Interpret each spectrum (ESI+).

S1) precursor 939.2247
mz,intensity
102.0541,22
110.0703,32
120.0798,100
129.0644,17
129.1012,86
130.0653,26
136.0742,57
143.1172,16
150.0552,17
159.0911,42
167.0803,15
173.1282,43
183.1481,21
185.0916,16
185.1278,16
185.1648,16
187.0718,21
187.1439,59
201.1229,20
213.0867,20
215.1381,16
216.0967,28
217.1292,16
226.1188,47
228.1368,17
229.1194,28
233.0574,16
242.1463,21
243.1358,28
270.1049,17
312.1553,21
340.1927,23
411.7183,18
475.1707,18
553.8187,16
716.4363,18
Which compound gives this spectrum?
By mass alone: 159.0911 C10H11N2+, 143.1172 C7H15N2O+, 130.0653 C9H8N+, 129.0644 C5H9N2O2+, 110.0703 C5H8N3+, 102.0541 C4H8NO2+. Eluted at 388 s.

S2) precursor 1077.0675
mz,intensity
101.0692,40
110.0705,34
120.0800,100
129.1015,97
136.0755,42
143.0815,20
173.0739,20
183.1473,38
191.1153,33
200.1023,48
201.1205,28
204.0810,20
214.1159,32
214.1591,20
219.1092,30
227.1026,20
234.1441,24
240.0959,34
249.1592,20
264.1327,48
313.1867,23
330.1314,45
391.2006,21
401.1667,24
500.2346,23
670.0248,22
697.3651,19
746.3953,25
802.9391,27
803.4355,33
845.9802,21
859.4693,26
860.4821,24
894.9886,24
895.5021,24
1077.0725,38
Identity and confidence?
By mass alone: 136.0755 C8H10NO+, 110.0705 C5H8N3+. Eluted at 381 s.

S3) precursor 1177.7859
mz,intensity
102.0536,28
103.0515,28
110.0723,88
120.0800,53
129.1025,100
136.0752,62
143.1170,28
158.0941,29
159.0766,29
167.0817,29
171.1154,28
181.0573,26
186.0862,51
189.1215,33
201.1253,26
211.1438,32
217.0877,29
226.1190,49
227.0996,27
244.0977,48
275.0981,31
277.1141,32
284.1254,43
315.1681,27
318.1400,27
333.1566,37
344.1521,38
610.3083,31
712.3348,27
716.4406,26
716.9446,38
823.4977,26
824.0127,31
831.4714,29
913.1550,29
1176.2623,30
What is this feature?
By mass alone: 171.1154 C13H15+, 136.0752 C8H10NO+. Eluted at 389 s.

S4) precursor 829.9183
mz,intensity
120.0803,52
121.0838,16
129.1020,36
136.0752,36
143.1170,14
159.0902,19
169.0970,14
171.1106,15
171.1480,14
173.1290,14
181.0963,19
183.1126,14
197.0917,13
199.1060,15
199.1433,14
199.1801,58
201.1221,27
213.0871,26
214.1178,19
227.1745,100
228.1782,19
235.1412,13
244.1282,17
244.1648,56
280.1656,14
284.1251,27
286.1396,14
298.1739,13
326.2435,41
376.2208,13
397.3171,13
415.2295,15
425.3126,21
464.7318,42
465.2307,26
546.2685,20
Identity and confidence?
By mass alone: 159.0902 C10H11N2+, 136.0752 C8H10NO+. Eluted at 374 s.

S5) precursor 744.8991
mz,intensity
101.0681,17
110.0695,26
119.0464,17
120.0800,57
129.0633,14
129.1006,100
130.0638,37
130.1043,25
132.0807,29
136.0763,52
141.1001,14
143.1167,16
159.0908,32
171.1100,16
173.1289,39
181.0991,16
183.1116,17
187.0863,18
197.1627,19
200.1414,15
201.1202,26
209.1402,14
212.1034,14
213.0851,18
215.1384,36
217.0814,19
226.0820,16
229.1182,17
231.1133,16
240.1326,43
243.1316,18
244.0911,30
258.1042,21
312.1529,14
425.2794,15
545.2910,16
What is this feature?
By mass alone: 159.0908 C10H11N2+, 132.0807 C9H10N+, 130.0638 C9H8N+. Eluted at 379 s.

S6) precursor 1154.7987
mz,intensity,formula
93.0488,26,
110.0729,32,
115.0860,27,C5H11N2O+
120.0823,100,
129.1043,84,
132.1065,26,
136.0768,57,
159.0946,34,
172.0734,28,C9H8N4+•
183.1163,42,C14H15+
185.1643,28,C10H21N2O+
189.1276,32,
199.1135,31,
201.1278,77,
207.1180,31,
209.1089,25,
215.1472,33,
235.1178,31,C11H15N4O2+
242.1499,46,
243.1318,31,C11H19N2O4+
263.1092,27,
266.1637,32,C17H20N3+
285.1352,25,
310.2140,31,C21H28NO+
331.1600,26,
385.2459,29,
408.2003,26,
431.2310,25,
567.3770,25,
581.2975,34,
618.3561,25,
656.3540,33,
656.8514,32,
676.3792,28,
822.4528,32,
1066.2286,29,
What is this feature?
Tentative composition C54H104N15O12+. Eluted at 390 s.

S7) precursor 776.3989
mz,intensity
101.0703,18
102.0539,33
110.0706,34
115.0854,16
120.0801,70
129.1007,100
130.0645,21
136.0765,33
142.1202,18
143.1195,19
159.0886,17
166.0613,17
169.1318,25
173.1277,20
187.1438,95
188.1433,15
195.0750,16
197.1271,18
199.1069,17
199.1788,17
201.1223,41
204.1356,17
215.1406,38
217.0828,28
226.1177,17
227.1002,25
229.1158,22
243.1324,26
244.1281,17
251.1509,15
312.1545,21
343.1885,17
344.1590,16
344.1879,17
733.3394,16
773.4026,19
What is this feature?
By mass alone: 173.1277 C8H17N2O2+, 130.0645 C9H8N+, 115.0854 C5H11N2O+, 110.0706 C5H8N3+, 102.0539 C4H8NO2+, 101.0703 C4H9N2O+. Eluted at 377 s.

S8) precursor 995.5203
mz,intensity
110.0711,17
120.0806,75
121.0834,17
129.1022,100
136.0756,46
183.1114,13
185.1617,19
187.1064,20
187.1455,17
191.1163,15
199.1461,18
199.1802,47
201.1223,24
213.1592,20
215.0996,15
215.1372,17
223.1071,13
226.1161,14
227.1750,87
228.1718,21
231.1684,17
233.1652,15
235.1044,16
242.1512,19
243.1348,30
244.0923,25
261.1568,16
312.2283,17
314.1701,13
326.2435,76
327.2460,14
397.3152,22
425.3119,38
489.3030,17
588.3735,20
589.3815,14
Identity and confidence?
By mass alone: 136.0756 C8H10NO+. Eluted at 380 s.

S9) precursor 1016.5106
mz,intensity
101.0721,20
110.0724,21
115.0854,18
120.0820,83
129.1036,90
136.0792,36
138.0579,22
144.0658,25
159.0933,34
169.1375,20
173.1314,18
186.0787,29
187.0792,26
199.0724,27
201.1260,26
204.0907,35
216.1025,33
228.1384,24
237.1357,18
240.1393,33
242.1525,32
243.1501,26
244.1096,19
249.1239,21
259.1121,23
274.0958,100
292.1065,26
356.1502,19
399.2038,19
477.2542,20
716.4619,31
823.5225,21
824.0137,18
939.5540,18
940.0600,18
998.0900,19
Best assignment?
By mass alone: 173.1314 C13H17+, 115.0854 C5H11N2O+. Eluted at 390 s.

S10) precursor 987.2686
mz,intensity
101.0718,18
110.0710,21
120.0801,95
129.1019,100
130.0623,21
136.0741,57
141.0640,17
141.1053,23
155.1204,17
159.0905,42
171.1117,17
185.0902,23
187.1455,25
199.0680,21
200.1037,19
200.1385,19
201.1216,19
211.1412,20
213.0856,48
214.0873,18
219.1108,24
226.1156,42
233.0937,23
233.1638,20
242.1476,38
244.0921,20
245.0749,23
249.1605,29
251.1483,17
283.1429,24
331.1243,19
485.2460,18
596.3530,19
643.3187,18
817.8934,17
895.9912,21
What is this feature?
By mass alone: 159.0905 C10H11N2+. Eluted at 385 s.

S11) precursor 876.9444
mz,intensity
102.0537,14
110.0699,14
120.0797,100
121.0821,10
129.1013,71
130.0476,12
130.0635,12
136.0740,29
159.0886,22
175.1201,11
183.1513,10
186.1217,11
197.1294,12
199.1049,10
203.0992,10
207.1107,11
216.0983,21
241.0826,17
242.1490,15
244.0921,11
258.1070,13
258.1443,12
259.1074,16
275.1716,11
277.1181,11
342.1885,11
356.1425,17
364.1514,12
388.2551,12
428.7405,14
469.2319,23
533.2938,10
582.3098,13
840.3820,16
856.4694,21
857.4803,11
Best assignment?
By mass alone: 110.0699 C5H8N3+, 102.0537 C4H8NO2+. Eluted at 378 s.

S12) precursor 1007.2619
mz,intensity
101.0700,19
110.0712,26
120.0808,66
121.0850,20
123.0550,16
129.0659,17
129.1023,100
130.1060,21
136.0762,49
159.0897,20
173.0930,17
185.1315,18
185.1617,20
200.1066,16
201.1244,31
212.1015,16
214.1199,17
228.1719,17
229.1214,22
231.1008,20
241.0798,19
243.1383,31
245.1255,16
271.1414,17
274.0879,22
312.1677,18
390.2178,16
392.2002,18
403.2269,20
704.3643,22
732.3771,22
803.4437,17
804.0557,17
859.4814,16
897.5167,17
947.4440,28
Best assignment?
By mass alone: 123.0550 C6H7N2O+, 101.0700 C4H9N2O+. Eluted at 381 s.

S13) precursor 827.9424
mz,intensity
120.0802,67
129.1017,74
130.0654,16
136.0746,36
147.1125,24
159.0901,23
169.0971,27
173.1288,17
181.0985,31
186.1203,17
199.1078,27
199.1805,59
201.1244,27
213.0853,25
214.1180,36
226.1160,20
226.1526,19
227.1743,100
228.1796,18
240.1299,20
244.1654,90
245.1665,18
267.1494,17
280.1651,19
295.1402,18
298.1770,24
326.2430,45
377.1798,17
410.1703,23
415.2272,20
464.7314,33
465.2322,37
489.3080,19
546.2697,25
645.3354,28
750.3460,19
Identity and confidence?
By mass alone: 159.0901 C10H11N2+. Eluted at 373 s.

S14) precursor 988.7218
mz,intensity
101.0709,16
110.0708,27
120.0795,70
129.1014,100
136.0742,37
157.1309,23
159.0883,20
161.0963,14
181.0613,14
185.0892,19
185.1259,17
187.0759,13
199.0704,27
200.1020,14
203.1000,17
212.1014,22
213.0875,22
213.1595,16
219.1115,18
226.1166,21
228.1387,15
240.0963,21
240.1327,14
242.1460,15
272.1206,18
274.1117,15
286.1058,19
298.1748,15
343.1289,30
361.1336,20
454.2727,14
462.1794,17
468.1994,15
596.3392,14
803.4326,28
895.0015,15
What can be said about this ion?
By mass alone: 101.0709 C4H9N2O+. Eluted at 384 s.

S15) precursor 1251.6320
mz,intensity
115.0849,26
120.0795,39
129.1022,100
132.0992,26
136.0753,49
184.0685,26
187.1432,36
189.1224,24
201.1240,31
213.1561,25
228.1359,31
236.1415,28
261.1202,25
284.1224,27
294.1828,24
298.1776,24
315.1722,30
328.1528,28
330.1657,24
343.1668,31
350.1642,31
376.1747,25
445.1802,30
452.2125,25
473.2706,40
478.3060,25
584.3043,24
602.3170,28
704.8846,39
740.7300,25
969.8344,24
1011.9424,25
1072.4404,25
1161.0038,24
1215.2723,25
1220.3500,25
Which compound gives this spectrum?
By mass alone: 136.0753 C8H10NO+. Eluted at 388 s.

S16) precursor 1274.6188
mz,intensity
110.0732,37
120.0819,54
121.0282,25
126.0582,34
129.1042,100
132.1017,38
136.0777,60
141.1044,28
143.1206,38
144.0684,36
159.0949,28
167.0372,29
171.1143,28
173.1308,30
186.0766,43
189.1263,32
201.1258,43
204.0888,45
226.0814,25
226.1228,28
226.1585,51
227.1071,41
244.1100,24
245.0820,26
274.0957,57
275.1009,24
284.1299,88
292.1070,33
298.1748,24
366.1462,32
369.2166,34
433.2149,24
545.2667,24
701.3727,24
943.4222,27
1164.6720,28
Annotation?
By mass alone: 173.1308 C13H17+, 132.1017 C6H14NO2+. Eluted at 389 s.

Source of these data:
Source: Homo sapiens
Instrument: maXis
This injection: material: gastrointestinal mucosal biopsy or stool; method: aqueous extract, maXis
Data set: Human dataset
Accession: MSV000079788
